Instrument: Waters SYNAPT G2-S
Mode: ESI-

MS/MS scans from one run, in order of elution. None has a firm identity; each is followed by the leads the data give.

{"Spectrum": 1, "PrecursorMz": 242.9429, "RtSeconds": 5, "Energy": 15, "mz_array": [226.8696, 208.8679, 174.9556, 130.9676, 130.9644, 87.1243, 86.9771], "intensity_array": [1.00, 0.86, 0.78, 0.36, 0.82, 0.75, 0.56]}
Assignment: Reads as inorganic or metal-containing ion. A better scan would help confirm this.

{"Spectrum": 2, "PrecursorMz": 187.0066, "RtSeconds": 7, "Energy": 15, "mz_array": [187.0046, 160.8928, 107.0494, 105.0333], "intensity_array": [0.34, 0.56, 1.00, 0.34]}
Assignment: Likely formula C7H8O4S ([M-H]-, ion C7H7O4S-).
Assigned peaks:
  105.0333: C7H5O- (H2O3S lost)
  107.0494: C7H7O- (SO3 lost)
Possible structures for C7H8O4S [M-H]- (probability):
  p-Cresol sulfate, Cc1ccc(OS(=O)(=O)O)cc1 0.26
  o-cresol sulfate, Cc1ccccc1OS(=O)(=O)O 0.10
  2-methyl-5-(trioxidanylsulfanyl)phenol, Cc1ccc(SOOO)cc1O 0.04
  not listed 0.60

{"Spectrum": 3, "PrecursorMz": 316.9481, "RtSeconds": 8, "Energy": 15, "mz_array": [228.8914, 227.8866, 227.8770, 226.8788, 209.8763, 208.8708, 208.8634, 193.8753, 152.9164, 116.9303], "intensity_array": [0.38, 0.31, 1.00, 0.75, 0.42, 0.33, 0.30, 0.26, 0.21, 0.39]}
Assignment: Reads as inorganic or metal-containing ion. A better scan would help confirm this.

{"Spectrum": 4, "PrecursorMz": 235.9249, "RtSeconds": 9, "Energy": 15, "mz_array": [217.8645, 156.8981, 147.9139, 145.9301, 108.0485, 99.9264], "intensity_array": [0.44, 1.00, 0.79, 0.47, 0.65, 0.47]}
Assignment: Reads as inorganic or metal-containing ion. A better scan would help confirm this.

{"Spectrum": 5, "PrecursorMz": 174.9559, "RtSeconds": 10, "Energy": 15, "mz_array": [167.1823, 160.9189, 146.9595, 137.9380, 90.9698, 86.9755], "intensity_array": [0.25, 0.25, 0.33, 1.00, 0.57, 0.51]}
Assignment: Reads as inorganic or metal-containing ion. A better scan would help confirm this.

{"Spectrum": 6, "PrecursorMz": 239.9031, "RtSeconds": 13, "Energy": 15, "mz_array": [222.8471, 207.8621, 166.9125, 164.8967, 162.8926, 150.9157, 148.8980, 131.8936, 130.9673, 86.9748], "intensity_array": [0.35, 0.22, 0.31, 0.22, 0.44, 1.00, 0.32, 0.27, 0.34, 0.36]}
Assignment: Reads as inorganic or metal-containing ion. A better scan would help confirm this.

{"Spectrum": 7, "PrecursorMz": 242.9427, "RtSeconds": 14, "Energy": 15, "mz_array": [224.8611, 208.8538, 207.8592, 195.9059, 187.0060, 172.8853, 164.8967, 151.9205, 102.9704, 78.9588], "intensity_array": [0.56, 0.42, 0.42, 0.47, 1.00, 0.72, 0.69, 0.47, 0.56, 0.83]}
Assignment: Reads as inorganic or metal-containing ion. A better scan would help confirm this.

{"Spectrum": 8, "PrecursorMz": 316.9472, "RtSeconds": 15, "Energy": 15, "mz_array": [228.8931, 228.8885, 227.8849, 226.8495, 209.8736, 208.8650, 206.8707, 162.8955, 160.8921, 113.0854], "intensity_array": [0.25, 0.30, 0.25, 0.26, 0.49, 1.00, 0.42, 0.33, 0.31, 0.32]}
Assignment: Reads as inorganic or metal-containing ion. A better scan would help confirm this.

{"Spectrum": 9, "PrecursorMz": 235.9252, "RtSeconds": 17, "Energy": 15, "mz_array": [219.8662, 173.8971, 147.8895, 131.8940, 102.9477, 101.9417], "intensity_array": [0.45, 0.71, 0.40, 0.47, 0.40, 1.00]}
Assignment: Reads as inorganic or metal-containing ion. A better scan would help confirm this.

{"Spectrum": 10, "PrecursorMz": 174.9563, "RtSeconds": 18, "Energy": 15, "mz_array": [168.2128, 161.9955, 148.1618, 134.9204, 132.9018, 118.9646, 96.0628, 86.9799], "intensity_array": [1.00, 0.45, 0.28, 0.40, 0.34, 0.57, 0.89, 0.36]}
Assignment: Tentative composition CH5O6P2-. Some main peaks are unassigned, so the spectrum may be mixed.

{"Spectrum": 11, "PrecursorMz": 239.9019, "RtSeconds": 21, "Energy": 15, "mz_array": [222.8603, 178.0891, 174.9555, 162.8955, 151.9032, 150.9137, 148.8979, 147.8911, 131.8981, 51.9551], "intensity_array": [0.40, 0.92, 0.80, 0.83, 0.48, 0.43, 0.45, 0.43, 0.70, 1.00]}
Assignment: Reads as inorganic or metal-containing ion. A better scan would help confirm this.

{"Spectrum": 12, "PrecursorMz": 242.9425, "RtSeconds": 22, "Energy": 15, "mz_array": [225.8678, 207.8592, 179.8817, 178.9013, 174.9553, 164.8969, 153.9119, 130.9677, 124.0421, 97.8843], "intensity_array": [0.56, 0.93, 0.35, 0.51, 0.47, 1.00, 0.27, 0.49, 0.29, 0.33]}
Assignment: Reads as inorganic or metal-containing ion. A better scan would help confirm this.

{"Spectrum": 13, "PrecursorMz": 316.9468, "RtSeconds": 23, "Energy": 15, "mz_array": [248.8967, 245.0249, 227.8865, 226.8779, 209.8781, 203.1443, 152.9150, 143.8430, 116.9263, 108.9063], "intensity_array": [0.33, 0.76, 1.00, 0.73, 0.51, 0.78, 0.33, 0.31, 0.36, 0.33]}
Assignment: Reads as inorganic or metal-containing ion. A better scan would help confirm this.

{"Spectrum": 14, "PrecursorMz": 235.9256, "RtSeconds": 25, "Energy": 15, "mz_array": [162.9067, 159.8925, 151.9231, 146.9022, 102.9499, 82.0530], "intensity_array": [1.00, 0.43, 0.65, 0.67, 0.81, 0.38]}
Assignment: Reads as inorganic or metal-containing ion. A better scan would help confirm this.

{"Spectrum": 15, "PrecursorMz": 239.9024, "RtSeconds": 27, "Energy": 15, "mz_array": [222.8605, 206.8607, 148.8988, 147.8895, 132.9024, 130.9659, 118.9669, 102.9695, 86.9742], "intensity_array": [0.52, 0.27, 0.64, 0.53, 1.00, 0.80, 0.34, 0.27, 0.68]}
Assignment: Reads as inorganic or metal-containing ion. A better scan would help confirm this.

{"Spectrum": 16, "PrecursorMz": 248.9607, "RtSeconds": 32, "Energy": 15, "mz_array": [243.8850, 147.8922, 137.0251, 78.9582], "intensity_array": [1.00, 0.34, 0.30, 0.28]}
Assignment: Reads as inorganic or metal-containing ion. A better scan would help confirm this.

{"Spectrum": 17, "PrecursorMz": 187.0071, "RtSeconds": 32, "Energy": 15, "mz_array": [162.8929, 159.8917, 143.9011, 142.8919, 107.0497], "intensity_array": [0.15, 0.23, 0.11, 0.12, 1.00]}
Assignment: Likely formula C7H8O4S ([M-H]-, ion C7H7O4S-).
Assigned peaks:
  107.0497: C7H7O- (SO3 lost)
Possible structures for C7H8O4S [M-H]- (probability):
  p-Cresol sulfate, Cc1ccc(OS(=O)(=O)O)cc1 0.26
  o-cresol sulfate, Cc1ccccc1OS(=O)(=O)O 0.06
  not listed 0.68

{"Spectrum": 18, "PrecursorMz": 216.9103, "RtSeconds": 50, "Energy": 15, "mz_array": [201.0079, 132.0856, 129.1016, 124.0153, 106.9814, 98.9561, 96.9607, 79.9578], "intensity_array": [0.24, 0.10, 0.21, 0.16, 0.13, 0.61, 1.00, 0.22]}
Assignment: Reads as inorganic or metal-containing ion. A better scan would help confirm this.

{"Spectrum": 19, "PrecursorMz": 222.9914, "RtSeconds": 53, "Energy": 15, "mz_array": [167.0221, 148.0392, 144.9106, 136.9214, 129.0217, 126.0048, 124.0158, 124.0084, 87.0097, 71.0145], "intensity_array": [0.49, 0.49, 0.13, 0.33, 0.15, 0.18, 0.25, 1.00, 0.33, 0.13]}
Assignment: The ion is C6H7O7S-. A better scan would help confirm this. Some main peaks are unassigned, so the spectrum may be mixed.

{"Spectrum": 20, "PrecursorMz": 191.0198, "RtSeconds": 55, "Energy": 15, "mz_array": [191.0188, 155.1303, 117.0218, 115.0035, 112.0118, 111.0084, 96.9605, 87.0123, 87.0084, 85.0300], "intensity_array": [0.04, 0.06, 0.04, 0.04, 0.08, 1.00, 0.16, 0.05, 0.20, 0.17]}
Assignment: Tentatively Citric acid, O=C(O)CC(O)(CC(=O)O)C(=O)O (C6H8O7, [M-H]-).
Assigned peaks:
  85.0300: C4H5O2- (C2H2O5 lost)
  87.0084: C3H3O3- (C3H4O4 lost)
  111.0084: C5H3O3- (CH4O4 lost)
  191.0188: C6H7O7- precursor
Possible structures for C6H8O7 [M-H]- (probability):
  Citric acid, O=C(O)CC(O)(CC(=O)O)C(=O)O 0.56
  2-(dioxiran-3-ylmethyl)-2-hydroxybutanedioic acid, O=C(O)CC(O)(CC1OO1)C(=O)O 0.08
  2-(1-hydroperoxyethenyl)-2-hydroxybutanedioic acid, C=C(OO)C(O)(CC(=O)O)C(=O)O 0.04
  not listed 0.32

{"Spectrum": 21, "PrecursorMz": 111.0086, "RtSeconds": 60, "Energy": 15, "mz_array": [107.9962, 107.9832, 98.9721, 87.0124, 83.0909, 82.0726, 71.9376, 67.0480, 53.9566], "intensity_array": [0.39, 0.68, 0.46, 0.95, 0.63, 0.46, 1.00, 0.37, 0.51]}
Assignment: Tentative composition C5H3O3-. Some main peaks are unassigned, so the spectrum may be mixed.

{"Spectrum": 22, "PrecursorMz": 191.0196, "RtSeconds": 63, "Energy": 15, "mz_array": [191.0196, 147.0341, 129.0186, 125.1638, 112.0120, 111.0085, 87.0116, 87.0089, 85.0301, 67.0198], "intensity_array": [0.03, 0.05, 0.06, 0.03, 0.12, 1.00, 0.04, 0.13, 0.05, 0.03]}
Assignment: Likely Citric acid, O=C(O)CC(O)(CC(=O)O)C(=O)O (C6H8O7, [M-H]-). Likely class: Carboxylic acids and derivatives.
Assigned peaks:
  85.0301: C4H5O2- (C2H2O5 lost)
  87.0089: C3H3O3- (C3H4O4 lost)
  111.0085: C5H3O3- (CH4O4 lost)
  129.0186: C5H5O4- (CH2O3 lost)
  191.0196: C6H7O7- precursor
Possible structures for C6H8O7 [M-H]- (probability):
  Citric acid, O=C(O)CC(O)(CC(=O)O)C(=O)O 0.90
  not listed 0.10

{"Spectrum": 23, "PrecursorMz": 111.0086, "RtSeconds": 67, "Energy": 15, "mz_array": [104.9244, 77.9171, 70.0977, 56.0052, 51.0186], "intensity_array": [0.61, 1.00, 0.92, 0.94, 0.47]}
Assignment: Tentative composition C5H3O3-. Some main peaks are unassigned, so the spectrum may be mixed.

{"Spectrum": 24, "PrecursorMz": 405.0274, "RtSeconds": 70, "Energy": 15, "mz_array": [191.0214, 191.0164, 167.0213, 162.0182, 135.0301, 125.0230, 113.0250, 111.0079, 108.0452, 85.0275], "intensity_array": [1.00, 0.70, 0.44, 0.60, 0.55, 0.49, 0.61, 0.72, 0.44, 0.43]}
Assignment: Not annotated.

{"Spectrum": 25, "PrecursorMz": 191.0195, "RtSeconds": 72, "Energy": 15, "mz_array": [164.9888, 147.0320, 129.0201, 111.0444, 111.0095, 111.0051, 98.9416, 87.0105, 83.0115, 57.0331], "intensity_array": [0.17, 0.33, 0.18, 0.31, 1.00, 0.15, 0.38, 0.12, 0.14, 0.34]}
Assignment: Likely formula C6H8O7 ([M-H]-, ion C6H7O7-).

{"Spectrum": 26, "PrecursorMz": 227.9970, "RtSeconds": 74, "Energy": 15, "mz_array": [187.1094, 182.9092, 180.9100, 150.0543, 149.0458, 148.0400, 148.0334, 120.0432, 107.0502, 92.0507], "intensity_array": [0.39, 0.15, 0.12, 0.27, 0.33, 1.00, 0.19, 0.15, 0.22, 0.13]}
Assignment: The ion is C8H6NO5S-. A better scan would help confirm this. Some main peaks are unassigned, so the spectrum may be mixed.

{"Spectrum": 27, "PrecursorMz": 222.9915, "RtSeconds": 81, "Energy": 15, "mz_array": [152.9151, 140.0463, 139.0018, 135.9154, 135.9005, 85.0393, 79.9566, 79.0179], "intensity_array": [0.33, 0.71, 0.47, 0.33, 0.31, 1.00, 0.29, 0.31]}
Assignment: Tentative composition C6H7O7S-. Another ion of the same compound would help confirm this. Some main peaks are unassigned, so the spectrum may be mixed.

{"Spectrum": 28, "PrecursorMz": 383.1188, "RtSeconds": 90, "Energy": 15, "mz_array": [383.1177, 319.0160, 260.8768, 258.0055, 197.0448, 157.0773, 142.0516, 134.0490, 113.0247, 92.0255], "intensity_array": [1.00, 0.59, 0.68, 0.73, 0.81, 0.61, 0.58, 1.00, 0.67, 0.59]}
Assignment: Tentative composition C14H23O12-. A better scan would help confirm this. Some main peaks are unassigned, so the spectrum may be mixed.

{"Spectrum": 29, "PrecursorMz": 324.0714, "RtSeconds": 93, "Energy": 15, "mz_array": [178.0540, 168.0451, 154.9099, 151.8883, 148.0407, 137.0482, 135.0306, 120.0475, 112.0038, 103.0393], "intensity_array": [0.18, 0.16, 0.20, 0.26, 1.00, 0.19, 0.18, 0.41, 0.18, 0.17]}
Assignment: Tentative composition C14H14NO8-. A better scan would help confirm this.
Assigned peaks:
  103.0393: C4H7O3-
  112.0038: C4H2NO3-
  135.0306: C4H7O5- (C10H7NO3 lost)
  148.0407: C8H6NO2- (C6H8O6 lost)
  168.0451: C11H6NO- (C3H8O7 lost)

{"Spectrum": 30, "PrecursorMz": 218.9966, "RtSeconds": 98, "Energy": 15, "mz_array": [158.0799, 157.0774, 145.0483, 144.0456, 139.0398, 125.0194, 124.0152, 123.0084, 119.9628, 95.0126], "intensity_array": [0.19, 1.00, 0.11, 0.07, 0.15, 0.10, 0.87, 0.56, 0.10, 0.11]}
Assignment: The ion is C7H7O6S-. A better scan would help confirm this.

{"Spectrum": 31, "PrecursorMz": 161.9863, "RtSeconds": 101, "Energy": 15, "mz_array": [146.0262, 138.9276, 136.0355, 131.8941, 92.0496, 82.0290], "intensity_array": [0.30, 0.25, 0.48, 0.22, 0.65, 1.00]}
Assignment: Tentative composition C4H4NO4S-. Some main peaks are unassigned, so the spectrum may be mixed.

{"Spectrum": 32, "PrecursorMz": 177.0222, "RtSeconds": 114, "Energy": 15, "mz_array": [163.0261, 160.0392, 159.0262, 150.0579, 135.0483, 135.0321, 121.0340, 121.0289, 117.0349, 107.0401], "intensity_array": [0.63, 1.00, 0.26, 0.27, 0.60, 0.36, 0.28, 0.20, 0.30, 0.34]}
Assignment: Tentative composition C6H7O6-. What was isolated is the M+2 isotope of that ion.

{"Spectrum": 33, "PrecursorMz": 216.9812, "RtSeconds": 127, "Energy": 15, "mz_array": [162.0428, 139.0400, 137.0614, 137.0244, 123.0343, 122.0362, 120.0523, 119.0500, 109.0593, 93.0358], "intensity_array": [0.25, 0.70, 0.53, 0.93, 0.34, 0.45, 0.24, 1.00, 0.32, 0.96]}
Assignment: Likely formula C7H6O6S ([M-H]-, ion C7H5O6S-). Some main peaks are unassigned, so the spectrum may be mixed.

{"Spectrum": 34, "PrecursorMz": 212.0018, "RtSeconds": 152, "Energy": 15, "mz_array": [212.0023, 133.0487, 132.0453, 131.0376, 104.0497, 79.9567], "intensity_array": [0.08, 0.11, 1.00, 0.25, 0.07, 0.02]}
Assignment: Tentatively Indoxyl sulfate, O=S(=O)(O)Oc1c[nH]c2ccccc12 (C8H7NO4S, [M-H]-).
Assigned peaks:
  104.0497: C7H6N- (CO4S lost)
  132.0453: C8H6NO- (SO3 lost)
  212.0023: C8H6NO4S- precursor
Possible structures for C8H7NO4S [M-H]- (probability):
  Indoxyl sulfate, O=S(=O)(O)Oc1c[nH]c2ccccc12 0.56
  not listed 0.44
